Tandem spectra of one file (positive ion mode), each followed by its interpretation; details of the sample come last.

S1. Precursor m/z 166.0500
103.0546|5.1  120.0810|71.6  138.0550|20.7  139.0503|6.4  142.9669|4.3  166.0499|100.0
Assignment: Tentative composition C8H8NO3+. Another ion of the same compound would help confirm this. Observed at 4.5 min.

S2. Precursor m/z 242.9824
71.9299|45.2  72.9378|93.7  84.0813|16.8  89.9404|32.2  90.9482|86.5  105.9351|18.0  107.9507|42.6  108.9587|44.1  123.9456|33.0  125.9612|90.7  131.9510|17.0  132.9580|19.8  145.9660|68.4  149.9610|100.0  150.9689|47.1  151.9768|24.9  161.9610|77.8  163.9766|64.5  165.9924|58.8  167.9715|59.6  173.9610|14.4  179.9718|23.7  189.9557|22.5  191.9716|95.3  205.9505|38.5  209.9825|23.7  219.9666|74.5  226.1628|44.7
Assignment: Likely inorganic or metal-containing ion. Observed at 4.7 min.

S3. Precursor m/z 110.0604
80.0501|1.8(C5H6N+ (loss of CH2O))  81.0341|5.0(C5H5O+ (loss of CH3N))  82.0374|4.7  82.0657|10.2(C5H8N+ (loss of CO))  83.0497|1.5(C5H7O+ (loss of HCN))  87.0050|2.5  92.0500|8.9(C6H6N+ (loss of H2O))  93.0340|1.8(C6H5O+ (loss of NH3))  93.0577|0.9  100.0247|0.7  101.0077|0.7  105.0037|1.6  110.0604|100.0(C6H8NO+ (precursor))
Assignment: C6H8NO+; most likely C6H7NO as [M+H]+. No structure assigned. Observed at 4.6 min.

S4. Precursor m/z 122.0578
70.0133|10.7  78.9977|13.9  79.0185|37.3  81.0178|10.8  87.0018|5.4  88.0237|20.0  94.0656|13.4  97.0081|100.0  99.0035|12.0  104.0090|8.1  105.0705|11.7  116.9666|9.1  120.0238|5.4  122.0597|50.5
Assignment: C7H8NO+; most likely C7H7NO as [M+H]+. No structure assigned. Observed at 4.4 min.

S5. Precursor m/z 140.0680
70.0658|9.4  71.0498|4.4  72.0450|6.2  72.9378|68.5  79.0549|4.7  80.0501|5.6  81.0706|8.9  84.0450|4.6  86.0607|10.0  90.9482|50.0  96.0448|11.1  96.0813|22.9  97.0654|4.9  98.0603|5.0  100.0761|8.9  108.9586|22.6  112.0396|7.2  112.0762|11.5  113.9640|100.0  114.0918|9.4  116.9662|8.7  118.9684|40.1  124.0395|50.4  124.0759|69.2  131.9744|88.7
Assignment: Fragments with one fitting formula: 100.0761 C5H10NO+, 96.0448 C5H6NO+, 86.0607 C4H8NO+, 81.0706 C6H9+, 72.0450 C3H6NO+, 70.0658 C4H8N+. Formula: undetermined. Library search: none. Observed at 4.5 min.

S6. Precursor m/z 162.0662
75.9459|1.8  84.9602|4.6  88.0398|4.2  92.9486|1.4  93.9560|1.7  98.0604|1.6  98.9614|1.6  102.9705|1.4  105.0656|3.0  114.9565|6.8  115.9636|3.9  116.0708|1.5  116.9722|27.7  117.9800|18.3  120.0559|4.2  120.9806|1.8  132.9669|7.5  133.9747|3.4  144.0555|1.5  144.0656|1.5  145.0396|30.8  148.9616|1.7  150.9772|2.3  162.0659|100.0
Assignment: C8H8N3O+; most likely C8H7N3O as [M+H]+. No structure assigned. Observed at 4.6 min.

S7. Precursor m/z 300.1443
70.0658|33.6(C4H8N+)  86.0971|10.6(C5H12N+)  97.0288|12.6(C5H5O2+)  118.0653|4.7(C8H8N+)  124.0758|100.0(C7H10NO+)  168.0514|6.3(C4H10NO6+)  183.1493|4.3  187.1078|45.3  268.1179|23.2(C13H18NO5+ (loss of CH4O))  300.1440|90.1(C14H22NO6+ (precursor))
Assignment: Tentative composition C14H22NO6+. Observed at 4.6 min.

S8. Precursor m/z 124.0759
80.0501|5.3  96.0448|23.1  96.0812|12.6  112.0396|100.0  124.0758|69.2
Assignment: Tentative composition C7H10NO+. Another ion of the same compound would help confirm this. Observed at 4.4 min.

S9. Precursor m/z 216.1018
70.0659|4.2(C4H8N+)  126.0914|4.2  136.9467|5.4  156.0803|5.5(C11H10N+ (loss of C2H4O2))  157.0261|31.0  168.0797|3.3  172.0604|4.1  184.0754|15.7(C12H10NO+ (loss of CH4O))  185.0836|70.6(C12H11NO+•)  186.0913|3.6(C12H12NO+ (loss of CH2O))  192.9479|2.9  198.1120|6.3  216.1013|100.0(C13H14NO2+ (precursor))
Assignment: C13H14NO2+; most likely C13H13NO2 as [M+H]+. No structure assigned. Observed at 4.5 min.

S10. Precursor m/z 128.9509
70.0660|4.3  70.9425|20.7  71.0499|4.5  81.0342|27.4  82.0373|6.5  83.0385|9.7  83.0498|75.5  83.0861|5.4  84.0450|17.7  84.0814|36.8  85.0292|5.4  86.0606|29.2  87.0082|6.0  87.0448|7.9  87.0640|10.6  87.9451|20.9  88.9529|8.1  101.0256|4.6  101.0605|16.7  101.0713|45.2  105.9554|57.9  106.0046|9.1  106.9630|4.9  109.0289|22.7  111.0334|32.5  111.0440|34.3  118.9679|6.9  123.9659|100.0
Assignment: Formula: undetermined. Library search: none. Observed at 4.7 min.

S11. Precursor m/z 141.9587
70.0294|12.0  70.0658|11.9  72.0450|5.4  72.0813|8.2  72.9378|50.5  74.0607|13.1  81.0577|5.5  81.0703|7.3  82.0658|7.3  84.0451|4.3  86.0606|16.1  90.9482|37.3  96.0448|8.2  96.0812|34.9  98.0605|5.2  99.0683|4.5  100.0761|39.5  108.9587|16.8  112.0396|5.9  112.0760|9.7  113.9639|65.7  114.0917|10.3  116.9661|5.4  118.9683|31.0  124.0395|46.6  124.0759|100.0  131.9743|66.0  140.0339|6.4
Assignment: Reads as iron adduct ion (FeC3H4NO2+). Observed at 4.7 min.

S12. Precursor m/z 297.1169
110.0218|5.1(C3H5NNaO2+)  153.0275|4.6(C4H6N2NaO3+)  154.0475|31.4(C5H9NNaO3+)  163.0479|17.2(C6H8N2NaO2+)  179.0793|8.8(C7H12N2NaO2+)  184.0698|7.1(C5H11N3NaO3+)  194.0895|9.2(C7H13N3NaO2+)  222.0849|38.2(C8H13N3NaO3+ (loss of C2H5NO2))  223.0688|16.5(C8H12N2NaO4+ (loss of C2H6N2O))  240.0955|37.2(C8H15N3NaO4+ (loss of C2H3NO))  266.0747|100.0(C9H13N3NaO5+ (loss of CH5N))  297.1173|81.8(C10H18N4NaO5+ (precursor))
Assignment: Tentative composition C10H18N4NaO5+. Observed at 4.6 min.
Structure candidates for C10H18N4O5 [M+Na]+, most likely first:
CNC(=O)NCC(NC(=O)CCNC(C)=O)C(=O)O (in silico), p=0.13
none of these, p=0.87

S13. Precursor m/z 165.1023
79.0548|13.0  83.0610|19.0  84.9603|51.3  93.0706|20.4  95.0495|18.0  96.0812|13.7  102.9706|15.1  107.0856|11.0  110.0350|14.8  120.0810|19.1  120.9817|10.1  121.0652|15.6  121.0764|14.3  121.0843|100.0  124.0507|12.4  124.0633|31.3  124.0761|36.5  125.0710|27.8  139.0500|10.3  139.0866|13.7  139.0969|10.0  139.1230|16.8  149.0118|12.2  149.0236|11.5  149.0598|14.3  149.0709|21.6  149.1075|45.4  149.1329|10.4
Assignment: Tentative composition C9H13N2O+. The call may need more than this one scan. Observed at 4.4 min.

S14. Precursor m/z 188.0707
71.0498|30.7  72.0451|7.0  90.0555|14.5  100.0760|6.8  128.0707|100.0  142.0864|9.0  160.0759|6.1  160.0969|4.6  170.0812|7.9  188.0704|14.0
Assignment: Ion formula C11H10NO2+; adduct and structure open. Observed at 4.6 min.

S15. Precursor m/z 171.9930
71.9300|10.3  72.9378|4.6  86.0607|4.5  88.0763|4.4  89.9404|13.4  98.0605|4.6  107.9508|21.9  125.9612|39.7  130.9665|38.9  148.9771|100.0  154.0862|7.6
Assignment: Likely inorganic or metal-containing ion. Observed at 4.6 min.

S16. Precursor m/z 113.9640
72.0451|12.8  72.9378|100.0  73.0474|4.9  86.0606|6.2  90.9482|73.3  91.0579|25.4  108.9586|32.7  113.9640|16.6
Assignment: Reads as iron adduct ion (FeC2H4NO+). Observed at 4.6 min.

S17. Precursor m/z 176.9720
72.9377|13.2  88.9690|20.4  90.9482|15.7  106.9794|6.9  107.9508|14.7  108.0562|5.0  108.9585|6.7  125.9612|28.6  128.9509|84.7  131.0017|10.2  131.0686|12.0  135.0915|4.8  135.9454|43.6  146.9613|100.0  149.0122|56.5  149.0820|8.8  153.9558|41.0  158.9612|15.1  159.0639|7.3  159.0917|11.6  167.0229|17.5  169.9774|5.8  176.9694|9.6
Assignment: Likely inorganic or metal-containing ion. Observed at 4.4 min.

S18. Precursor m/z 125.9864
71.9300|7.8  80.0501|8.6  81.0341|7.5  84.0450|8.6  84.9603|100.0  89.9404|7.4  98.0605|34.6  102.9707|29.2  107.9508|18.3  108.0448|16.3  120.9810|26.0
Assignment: Reads as calcium adduct ion (CaC3H4NO2+). Observed at 4.6 min.

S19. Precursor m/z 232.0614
86.0970|100.0(C5H12N+)  87.1003|65.0  144.9932|8.7(C3H6NaO3S+ (loss of C4H9NO))  213.9221|5.5  214.0975|11.0  232.0614|63.7(C7H15NNaO4S+ (precursor))
Assignment: Tentatively 3[N-Morpholino]propane sulfonic acid, O=S(=O)(O)CCCN1CCOCC1 (C7H15NO4S, [M+Na]+). The call may need more than this one scan. Observed at 4.5 min.
Structure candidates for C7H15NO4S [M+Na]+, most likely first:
3[N-Morpholino]propane sulfonic acid, O=S(=O)(O)CCCN1CCOCC1, p=0.56
none of these, p=0.44

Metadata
MS platform: Q Exactive
Study design: Streptomyces sp. 11-1-2, a potato scab pathogen, was cultured on two nutrient-rich agar media to profile its specialized metabolites, including the phytotoxins nigericin and geldanamycin. Extracts from strain cultures were compared with medium-only controls.
Run type: medium control
Medium: modified maltose-yeast extract-malt extract agar
Project: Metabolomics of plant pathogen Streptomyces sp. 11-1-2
